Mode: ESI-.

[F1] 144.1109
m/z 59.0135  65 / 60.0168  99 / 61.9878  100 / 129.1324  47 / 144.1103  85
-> Ion formula C8H15O2-; adduct and structure open. What was isolated is the M+1 isotope of that ion. RT 20 s. CE 35.

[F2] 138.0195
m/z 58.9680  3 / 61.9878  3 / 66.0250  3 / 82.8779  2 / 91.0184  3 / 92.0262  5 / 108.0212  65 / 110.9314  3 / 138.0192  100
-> Ion formula C6H4NO3-; adduct and structure open. RT 21 s. CE 35.

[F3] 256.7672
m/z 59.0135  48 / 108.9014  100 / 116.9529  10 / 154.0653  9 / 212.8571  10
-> Reads as inorganic or metal-containing ion. A better scan would help confirm this. (p = 0.78) The spectrum may be mixed. RT 21 s. CE 35.

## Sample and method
Organism: Vibrio cholerae
MS platform: Thermo Fusion Orbitrap
Material: bacterial cells
Strain: N16961 background
Method: hilic neg
This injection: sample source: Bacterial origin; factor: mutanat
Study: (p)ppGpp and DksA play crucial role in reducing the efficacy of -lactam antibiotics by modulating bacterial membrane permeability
